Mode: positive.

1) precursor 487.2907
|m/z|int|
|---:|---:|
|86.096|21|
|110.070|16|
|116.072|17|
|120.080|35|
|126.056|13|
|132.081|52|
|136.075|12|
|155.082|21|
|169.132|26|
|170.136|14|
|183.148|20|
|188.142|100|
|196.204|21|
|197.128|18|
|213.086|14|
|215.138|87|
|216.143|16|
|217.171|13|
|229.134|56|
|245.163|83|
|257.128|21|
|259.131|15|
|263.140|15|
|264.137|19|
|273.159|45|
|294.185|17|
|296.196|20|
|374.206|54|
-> Ion C26H39N4O5+, likely [M+H]+ of C26H38N4O5; structure open. A better scan would help confirm this. Estimated probability 0.73. tR 4.3 min.
Peak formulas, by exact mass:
  m/z 86.096 C5H12N+
  m/z 110.070 C5H8N3+
  m/z 116.072 C5H10NO2+
  m/z 120.080 C8H10N+
  m/z 126.056 C6H8NO2+
  m/z 132.081 C9H10N+
  m/z 136.075 C8H10NO+
  m/z 155.082 C7H11N2O2+
  m/z 169.132 C9H17N2O+
  m/z 183.148 C10H19N2O+
  m/z 188.142 C13H18N+
  m/z 196.204 C13H26N+
  m/z 197.128 C10H17N2O2+
  m/z 213.086 C9H13N2O4+
  m/z 215.138 C10H19N2O3+
  m/z 217.171 C14H21N2+
  m/z 229.134 C14H17N2O+
  m/z 257.128 C15H17N2O2+
  m/z 273.159 C16H21N2O2+
  m/z 294.185 C20H24NO+
  m/z 296.196 C15H26N3O3+
  m/z 374.206 C20H28N3O4+

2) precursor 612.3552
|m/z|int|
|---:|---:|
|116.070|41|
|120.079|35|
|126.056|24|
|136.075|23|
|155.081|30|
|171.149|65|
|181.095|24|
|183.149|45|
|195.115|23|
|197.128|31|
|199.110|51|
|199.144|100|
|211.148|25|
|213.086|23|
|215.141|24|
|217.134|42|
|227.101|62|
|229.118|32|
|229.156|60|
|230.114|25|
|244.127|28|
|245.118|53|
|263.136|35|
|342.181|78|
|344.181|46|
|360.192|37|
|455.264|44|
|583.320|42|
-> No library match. No confident formula. Small ions: 116.070 C5H10NO2+. tR 4.3 min.

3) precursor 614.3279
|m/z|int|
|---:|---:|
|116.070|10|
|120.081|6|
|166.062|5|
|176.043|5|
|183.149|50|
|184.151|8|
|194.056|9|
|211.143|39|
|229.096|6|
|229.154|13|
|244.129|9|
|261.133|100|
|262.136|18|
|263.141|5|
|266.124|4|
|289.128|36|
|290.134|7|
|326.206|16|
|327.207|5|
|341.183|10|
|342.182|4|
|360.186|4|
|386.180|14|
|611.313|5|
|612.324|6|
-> Tentative composition C30H44N7O7+. Estimated probability 0.57. tR 4.5 min.
Peak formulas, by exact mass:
  m/z 116.070 C5H10NO2+
  m/z 120.081 C8H10N+
  m/z 166.062 C7H8N3O2+
  m/z 183.149 C10H19N2O+
  m/z 194.056 C8H8N3O3+
  m/z 211.143 C11H19N2O2+
  m/z 229.154 C11H21N2O3+

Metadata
Source given for the study: environmental samples
Instrument: maXis
Preparation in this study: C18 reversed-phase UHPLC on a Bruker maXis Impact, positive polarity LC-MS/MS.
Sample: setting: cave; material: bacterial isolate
Data set: Cave Bacteria Metabolic Profiling
MassIVE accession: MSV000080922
